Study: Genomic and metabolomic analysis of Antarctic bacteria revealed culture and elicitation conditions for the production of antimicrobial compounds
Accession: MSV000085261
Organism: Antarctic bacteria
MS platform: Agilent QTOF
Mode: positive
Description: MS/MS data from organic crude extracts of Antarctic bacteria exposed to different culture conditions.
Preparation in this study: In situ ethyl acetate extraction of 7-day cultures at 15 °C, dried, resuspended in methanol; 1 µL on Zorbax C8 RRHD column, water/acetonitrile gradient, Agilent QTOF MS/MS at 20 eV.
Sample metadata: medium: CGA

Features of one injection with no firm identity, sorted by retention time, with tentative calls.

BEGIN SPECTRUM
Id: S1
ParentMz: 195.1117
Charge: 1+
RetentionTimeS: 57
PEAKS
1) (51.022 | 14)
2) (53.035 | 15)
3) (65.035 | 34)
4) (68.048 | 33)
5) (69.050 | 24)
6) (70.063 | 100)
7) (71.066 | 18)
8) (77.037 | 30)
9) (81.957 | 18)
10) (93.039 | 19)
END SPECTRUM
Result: Composition C10H15N2O2+; not identified further. This scan alone may not settle the call. Much of the strong signal is not assigned to this ion.

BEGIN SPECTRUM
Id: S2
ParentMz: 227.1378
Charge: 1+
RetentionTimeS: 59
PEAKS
1) (55.017 | 21) C3H3O+ (loss of C8H16N2O2)
2) (56.047 | 12)
3) (59.061 | 11) C2H7N2+ (loss of C9H12O3)
4) (63.023 | 12) C5H3+ (loss of C6H16N2O3)
5) (67.040 | 13)
6) (68.048 | 100) C4H6N+ (loss of C7H13NO3)
7) (70.062 | 14)
8) (78.047 | 11)
9) (89.037 | 21) C7H5+ (loss of C4H14N2O3)
10) (107.061 | 16) C6H7N2+ (loss of C5H12O3)
END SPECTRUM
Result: Best ion formula, uncertain: C11H19N2O3+. Likely class: Carboxylic acids and derivatives.

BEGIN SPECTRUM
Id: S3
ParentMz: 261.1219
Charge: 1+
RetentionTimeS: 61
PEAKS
1) (51.022 | 11) C4H3+
2) (55.016 | 9) C3H3O+
3) (65.037 | 21) C5H5+ (loss of C9H12N2O3)
4) (68.047 | 18)
5) (70.064 | 78) C4H8N+ (loss of C10H9NO3)
6) (77.037 | 100) C6H5+ (loss of C8H12N2O3)
7) (79.053 | 16) C6H7+ (loss of C8H10N2O3)
8) (91.053 | 26) C7H7+ (loss of C7H10N2O3)
9) (107.047 | 35) C7H7O+ (loss of C7H10N2O2)
10) (231.097 | 8)
END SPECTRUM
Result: [M+H]+ of C14H16N2O3; probably cyclo(tyrosyl-prolyl), O=C1NC(Cc2ccc(O)cc2)C(=O)N2CCCC12 or a near isomer. Likely class: Carboxylic acids and derivatives.
Structure candidates for C14H16N2O3 [M+H]+, most likely first: cyclo(tyrosyl-prolyl), O=C1NC(Cc2ccc(O)cc2)C(=O)N2CCCC12: 0.89; not listed: 0.11

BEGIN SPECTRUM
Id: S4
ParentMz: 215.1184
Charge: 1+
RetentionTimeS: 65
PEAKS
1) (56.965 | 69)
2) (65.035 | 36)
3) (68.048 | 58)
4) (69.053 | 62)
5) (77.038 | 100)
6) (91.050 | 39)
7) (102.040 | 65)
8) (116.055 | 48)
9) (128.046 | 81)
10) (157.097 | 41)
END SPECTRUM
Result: Best ion formula, uncertain: C13H15N2O+. This scan alone may not settle the call. Much of the strong signal is not assigned to this ion.

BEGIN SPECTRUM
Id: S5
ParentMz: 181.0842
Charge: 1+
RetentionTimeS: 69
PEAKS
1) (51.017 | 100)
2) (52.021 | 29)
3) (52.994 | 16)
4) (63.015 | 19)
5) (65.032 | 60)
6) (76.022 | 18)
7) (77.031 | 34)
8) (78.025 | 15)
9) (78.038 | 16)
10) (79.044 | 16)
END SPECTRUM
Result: Best ion formula, uncertain: C10H13O3+. Much of the strong signal is not assigned to this ion.

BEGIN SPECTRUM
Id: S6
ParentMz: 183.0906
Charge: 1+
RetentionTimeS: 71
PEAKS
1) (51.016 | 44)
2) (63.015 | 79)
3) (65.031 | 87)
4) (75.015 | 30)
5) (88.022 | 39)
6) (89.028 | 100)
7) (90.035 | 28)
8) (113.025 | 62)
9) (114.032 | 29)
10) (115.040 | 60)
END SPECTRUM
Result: Best ion formula, uncertain: C12H11N2+. This scan alone may not settle the call. Much of the strong signal is not assigned to this ion.

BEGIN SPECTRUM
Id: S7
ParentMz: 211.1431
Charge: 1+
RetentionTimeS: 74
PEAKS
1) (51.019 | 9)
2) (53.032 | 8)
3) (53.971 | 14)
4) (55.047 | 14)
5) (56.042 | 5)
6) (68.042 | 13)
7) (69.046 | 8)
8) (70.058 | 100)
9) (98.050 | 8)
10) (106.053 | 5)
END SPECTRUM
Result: Composition C11H19N2O2+; not identified further. This scan alone may not settle the call. Much of the strong signal is not assigned to this ion.

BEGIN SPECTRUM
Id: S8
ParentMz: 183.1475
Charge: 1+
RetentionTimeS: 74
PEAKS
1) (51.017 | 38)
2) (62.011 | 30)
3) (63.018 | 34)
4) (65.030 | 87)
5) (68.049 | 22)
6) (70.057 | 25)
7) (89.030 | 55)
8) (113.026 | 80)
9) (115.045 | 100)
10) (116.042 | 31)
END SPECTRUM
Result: Best ion formula, uncertain: C10H19N2O+. This scan alone may not settle the call. Much of the strong signal is not assigned to this ion.

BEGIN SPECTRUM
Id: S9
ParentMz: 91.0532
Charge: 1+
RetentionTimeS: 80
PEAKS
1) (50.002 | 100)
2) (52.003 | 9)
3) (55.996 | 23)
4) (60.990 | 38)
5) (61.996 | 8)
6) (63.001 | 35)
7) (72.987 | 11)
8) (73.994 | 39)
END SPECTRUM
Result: Best ion formula, uncertain: C7H7+. This scan alone may not settle the call. Much of the strong signal is not assigned to this ion.

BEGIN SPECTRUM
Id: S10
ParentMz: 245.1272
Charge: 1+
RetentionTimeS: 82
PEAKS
1) (57.018 | 13)
2) (65.038 | 8) C5H5+ (loss of C9H12N2O2)
3) (68.048 | 14) C4H6N+ (loss of C10H11NO2)
4) (70.064 | 100) C4H8N+ (loss of C10H9NO2)
5) (71.067 | 14)
6) (77.037 | 24) C6H5+ (loss of C8H12N2O2)
7) (78.040 | 11)
8) (89.037 | 7) C7H5+ (loss of C7H12N2O2)
9) (91.052 | 10)
10) (105.066 | 6) C3H9N2O2+ (loss of C11H8)
END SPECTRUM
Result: Tentatively cyclo(L-Phe-D-Pro), O=C1NC(Cc2ccccc2)C(=O)N2CCCC12 or a related isomer (C14H16N2O2, [M+H]+).
Structure candidates for C14H16N2O2 [M+H]+, most likely first: cyclo(L-Phe-D-Pro), O=C1NC(Cc2ccccc2)C(=O)N2CCCC12: 0.69; not listed: 0.31

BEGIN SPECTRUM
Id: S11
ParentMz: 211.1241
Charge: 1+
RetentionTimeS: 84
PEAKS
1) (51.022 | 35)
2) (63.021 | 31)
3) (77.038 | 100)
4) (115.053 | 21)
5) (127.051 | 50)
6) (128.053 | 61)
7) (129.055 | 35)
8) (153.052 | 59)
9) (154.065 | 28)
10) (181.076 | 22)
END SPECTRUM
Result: Best ion formula, uncertain: C14H15N2+. This scan alone may not settle the call. Much of the strong signal is not assigned to this ion.

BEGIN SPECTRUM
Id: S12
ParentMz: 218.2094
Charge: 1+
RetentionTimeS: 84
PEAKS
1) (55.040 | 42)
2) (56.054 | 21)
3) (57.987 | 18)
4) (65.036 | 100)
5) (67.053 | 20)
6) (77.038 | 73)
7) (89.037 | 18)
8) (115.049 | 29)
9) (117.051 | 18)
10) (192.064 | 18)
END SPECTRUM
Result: Best ion formula, uncertain: C12H28NO2+. This scan alone may not settle the call. Much of the strong signal is not assigned to this ion.

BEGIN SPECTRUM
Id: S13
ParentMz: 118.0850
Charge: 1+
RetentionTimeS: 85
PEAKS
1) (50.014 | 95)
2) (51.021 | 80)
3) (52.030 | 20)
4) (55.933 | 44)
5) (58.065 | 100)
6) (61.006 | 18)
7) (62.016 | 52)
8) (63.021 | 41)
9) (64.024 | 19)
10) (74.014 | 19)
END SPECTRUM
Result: Best ion formula, uncertain: C5H12NO2+.

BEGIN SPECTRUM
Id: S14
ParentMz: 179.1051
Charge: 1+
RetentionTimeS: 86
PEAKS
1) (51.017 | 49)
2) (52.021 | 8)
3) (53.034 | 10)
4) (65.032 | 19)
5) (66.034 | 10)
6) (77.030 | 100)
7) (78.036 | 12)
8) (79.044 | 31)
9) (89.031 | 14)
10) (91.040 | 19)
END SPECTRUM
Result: Best ion formula, uncertain: C11H15O2+. This scan alone may not settle the call. Much of the strong signal is not assigned to this ion.

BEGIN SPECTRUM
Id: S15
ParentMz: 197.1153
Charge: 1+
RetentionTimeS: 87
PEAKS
1) (51.021 | 28)
2) (52.028 | 32)
3) (56.942 | 20)
4) (65.039 | 92) C5H5+ (loss of C6H12O3)
5) (77.037 | 100) C6H5+ (loss of C5H12O3)
6) (78.049 | 23)
7) (91.053 | 53) C7H7+ (loss of C4H10O3)
8) (103.050 | 21)
9) (115.054 | 35) C9H7+ (loss of C2H10O3)
10) (127.050 | 20)
END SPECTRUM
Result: C11H17O3+; most likely C11H16O3 as [M+H]+. No structure assigned.

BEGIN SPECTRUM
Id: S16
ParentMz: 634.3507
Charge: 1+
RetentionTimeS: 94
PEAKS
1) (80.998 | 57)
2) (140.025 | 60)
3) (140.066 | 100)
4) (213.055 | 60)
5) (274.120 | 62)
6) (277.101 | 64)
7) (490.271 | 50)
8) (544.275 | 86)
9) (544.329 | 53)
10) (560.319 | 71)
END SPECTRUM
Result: Ranked ion formulas (unconfirmed): C33H52N3O7S+ (96% of fragment height).

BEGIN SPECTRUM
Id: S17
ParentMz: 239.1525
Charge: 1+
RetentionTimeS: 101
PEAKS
1) (63.020 | 22)
2) (77.037 | 39) C6H5+ (loss of C10H14N2)
3) (115.054 | 38) C9H7+ (loss of C7H12N2)
4) (127.052 | 54) C10H7+ (loss of C6H12N2)
5) (128.056 | 35)
6) (140.047 | 35)
7) (141.052 | 17)
8) (154.063 | 100) C11H8N+ (loss of C5H11N)
9) (155.069 | 22)
10) (181.075 | 22) C12H9N2+ (loss of C4H10)
END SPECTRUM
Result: Best ion formula, uncertain: C16H19N2+. This scan alone may not settle the call.

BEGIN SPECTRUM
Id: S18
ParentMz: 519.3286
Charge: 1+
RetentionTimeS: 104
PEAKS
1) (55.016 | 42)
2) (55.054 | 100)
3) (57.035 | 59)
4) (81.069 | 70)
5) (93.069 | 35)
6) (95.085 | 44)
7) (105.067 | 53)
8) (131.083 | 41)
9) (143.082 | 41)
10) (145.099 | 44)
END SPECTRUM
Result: Best ion formula, uncertain: C30H47O7+. Much of the strong signal is not assigned to this ion.

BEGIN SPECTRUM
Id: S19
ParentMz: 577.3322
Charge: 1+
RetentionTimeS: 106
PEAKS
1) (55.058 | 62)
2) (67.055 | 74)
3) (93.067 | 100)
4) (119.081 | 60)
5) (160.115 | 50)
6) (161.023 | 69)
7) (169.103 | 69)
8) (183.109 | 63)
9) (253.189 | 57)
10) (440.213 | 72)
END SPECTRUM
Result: Fragments with one fitting formula: 67.055 C5H7+.

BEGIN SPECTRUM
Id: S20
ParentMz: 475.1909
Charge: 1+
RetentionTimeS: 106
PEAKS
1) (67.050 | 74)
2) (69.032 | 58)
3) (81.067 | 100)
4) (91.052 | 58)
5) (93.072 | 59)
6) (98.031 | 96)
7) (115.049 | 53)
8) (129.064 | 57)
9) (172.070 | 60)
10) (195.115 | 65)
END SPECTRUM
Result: Fragments with one fitting formula: 115.049 C4H7N2O2+.

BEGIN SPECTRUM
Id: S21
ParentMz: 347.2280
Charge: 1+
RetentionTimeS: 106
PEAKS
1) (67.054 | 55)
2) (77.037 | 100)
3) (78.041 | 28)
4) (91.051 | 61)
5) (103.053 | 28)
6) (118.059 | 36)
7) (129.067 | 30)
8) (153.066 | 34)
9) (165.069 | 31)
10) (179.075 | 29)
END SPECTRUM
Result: Fragments with one fitting formula: 67.054 C5H7+. Ranked ion formulas (unconfirmed): C15H31N4O5+ (77% of fragment height).

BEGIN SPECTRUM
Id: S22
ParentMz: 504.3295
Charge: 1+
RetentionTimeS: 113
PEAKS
1) (57.033 | 56) C3H5O+
2) (67.053 | 74) C5H7+
3) (76.038 | 78) C2H6NO2+
4) (79.052 | 59)
5) (81.069 | 100) C6H9+
6) (91.055 | 100) C7H7+
7) (93.070 | 81) C7H9+
8) (105.069 | 90) C8H9+
9) (119.085 | 65) C9H11+
10) (145.100 | 88) C11H13+
END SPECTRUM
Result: Best ion formula, uncertain: C29H46NO6+.

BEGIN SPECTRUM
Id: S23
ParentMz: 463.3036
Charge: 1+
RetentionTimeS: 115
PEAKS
1) (55.052 | 70) C4H7+
2) (57.033 | 36) C3H5O+
3) (91.053 | 47) C7H7+
4) (95.083 | 47)
5) (105.069 | 100) C8H9+
6) (119.085 | 59) C9H11+
7) (131.085 | 42) C10H11+
8) (143.083 | 48)
9) (145.101 | 34) C11H13+
10) (157.098 | 41)
END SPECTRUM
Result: Best ion formula, uncertain: C27H43O6+. This scan alone may not settle the call.

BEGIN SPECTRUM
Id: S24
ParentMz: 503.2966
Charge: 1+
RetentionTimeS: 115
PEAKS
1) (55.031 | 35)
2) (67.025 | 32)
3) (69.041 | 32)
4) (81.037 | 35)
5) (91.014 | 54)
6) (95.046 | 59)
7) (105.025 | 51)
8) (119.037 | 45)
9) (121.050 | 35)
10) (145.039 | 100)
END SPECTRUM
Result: Best ion formula, uncertain: C29H43O7+. Another ion of the same compound would help confirm this. Much of the strong signal is not assigned to this ion.

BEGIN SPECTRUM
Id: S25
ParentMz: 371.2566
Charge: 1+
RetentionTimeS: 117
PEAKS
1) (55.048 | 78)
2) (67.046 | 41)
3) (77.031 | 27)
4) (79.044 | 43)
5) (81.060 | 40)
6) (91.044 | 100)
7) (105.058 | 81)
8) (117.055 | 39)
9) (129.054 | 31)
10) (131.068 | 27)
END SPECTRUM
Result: Best ion formula, uncertain: C24H35O3+. This scan alone may not settle the call. Much of the strong signal is not assigned to this ion.

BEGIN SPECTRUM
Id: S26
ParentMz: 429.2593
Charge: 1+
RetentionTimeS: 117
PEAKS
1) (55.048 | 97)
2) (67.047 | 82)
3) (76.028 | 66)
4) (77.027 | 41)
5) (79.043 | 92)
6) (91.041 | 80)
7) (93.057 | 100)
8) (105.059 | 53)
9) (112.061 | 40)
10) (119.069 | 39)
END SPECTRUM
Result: Best ion formula, uncertain: C24H38NaO5+. This scan alone may not settle the call. Much of the strong signal is not assigned to this ion.

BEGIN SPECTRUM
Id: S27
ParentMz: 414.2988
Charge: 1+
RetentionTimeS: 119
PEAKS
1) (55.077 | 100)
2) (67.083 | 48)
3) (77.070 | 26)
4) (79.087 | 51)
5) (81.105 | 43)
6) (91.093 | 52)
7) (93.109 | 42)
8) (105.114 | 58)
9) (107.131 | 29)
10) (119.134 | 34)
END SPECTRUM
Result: Composition C26H40NO3+; not identified further. This scan alone may not settle the call. Much of the strong signal is not assigned to this ion.

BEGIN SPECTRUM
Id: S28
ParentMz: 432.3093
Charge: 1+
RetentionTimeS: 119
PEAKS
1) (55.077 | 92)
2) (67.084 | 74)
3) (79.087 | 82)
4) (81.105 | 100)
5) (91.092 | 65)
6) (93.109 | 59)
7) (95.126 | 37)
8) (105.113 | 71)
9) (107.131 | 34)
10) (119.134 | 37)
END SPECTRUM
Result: Composition C26H42NO4+; not identified further. This scan alone may not settle the call. Much of the strong signal is not assigned to this ion.

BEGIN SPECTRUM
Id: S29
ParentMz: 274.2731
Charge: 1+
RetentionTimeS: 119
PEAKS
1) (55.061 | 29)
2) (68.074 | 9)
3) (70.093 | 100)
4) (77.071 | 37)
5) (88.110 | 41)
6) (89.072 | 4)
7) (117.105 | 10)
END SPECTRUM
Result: Best ion formula, uncertain: C16H36NO2+. Much of the strong signal is not assigned to this ion.

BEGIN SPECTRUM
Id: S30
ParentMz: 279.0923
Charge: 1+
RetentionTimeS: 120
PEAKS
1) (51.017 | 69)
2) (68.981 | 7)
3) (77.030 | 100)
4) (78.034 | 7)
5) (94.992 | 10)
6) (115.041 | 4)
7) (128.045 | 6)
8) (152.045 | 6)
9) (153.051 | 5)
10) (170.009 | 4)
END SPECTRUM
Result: Best ion formula, uncertain: C18H16OP+. This scan alone may not settle the call. Much of the strong signal is not assigned to this ion.
